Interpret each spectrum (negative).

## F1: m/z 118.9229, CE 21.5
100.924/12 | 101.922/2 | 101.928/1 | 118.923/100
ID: Reads as inorganic or metal-containing ion. Estimated probability 0.80. The spectrum may be mixed. Elutes at 14.4 min.

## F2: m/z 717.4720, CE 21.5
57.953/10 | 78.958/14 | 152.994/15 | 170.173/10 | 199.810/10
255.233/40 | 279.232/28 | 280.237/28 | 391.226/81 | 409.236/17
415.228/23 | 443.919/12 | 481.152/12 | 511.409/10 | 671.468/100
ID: Best ion formula, uncertain: C38H70O10P-. This scan alone may not settle the call. Elutes at 14.4 min.

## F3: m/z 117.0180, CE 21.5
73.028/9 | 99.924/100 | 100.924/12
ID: Reads as inorganic or metal-containing ion. Estimated probability 0.80. The spectrum may be mixed. Elutes at 14.4 min.

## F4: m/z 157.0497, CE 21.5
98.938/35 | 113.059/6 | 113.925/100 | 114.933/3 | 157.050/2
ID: Reads as inorganic or metal-containing ion. Estimated probability 0.80. The spectrum may be mixed. Elutes at 14.4 min.

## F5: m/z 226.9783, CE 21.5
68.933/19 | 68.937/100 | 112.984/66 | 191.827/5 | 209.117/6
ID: Reads as inorganic or metal-containing ion. Estimated probability 0.80. Elutes at 14.4 min.

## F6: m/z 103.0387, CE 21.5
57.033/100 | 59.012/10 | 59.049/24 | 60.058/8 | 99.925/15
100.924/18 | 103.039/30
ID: Precursor loses CH2O2 to 57.033. No formula scored well. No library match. The spectrum may be mixed. Elutes at 14.4 min.

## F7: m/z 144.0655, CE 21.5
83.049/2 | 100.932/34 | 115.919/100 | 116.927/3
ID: Reads as inorganic or metal-containing ion. Estimated probability 0.80. Elutes at 14.4 min.

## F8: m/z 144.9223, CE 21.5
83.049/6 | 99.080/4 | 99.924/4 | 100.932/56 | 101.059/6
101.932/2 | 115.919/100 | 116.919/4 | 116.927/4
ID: Reads as inorganic or metal-containing ion. Estimated probability 0.80. Elutes at 14.4 min.

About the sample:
Source: Solanum lycopersicum
Mass spectrometer: Thermo Q Exactive Plus Orbitrap
This injection: strain: Moneymaker; method: C30 reversed phase, negative mode; extract: isopropanol/chloroform/methanol lipid extraction; treatment: hypoxia (48 h waterlogging); material: roots
Title: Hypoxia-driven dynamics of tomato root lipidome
